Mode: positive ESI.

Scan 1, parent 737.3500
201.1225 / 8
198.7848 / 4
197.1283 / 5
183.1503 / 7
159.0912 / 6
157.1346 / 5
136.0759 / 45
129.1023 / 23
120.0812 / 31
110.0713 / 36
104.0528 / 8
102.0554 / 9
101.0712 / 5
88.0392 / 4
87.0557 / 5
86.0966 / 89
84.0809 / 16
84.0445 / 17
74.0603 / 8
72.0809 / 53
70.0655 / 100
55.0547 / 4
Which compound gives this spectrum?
Small ions: 159.0912 C10H11N2+, 136.0759 C8H10NO+, 129.1023 C6H13N2O+, 120.0812 C8H10N+, 110.0713 C5H8N3+, 102.0554 C4H8NO2+, 101.0712 C4H9N2O+, 87.0557 C3H7N2O+, 86.0966 C5H12N+, 84.0809 C5H10N+, 84.0445 C4H6NO+, 74.0603 C3H8NO+, 72.0809 C4H10N+, 70.0655 C4H8N+. tR 3.4 min.

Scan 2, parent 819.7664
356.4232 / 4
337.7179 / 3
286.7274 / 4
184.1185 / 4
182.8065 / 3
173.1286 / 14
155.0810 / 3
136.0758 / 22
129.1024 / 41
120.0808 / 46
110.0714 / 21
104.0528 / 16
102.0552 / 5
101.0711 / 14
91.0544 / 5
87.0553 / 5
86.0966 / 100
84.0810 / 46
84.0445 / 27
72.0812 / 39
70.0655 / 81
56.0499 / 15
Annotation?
Small ions: 173.1286 C8H17N2O2+, 136.0758 C8H10NO+, 129.1024 C6H13N2O+, 120.0808 C8H10N+, 110.0714 C5H8N3+, 101.0711 C4H9N2O+, 87.0553 C3H7N2O+, 86.0966 C5H12N+, 84.0810 C5H10N+, 84.0445 C4H6NO+, 72.0812 C4H10N+, 70.0655 C4H8N+, 56.0499 C3H6N+. tR 4.3 min.

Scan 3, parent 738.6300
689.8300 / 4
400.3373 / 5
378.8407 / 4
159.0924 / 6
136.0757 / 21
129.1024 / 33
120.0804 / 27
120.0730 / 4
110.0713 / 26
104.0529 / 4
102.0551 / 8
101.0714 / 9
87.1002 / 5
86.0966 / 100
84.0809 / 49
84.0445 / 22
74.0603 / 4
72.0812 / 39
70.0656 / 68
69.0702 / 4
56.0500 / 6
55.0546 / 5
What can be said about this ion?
Small ions: 159.0924 C10H11N2+, 136.0757 C8H10NO+, 129.1024 C6H13N2O+, 120.0804 C8H10N+, 110.0713 C5H8N3+, 102.0551 C4H8NO2+, 101.0714 C4H9N2O+, 86.0966 C5H12N+, 84.0809 C5H10N+, 84.0445 C4H6NO+, 72.0812 C4H10N+, 70.0656 C4H8N+, 56.0500 C3H6N+, 55.0546 C4H7+. tR 4.4 min.

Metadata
Source: Mus musculus
MS platform: Q Exactive
Study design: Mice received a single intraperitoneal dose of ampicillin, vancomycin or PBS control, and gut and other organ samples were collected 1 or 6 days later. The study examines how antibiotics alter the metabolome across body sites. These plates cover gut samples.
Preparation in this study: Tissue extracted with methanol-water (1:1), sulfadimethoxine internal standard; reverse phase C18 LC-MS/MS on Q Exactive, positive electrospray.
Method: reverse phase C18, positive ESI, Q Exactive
Extract: methanol-water (1:1)
Dataset: ABX 3D Mouse Plates 1-16
Repository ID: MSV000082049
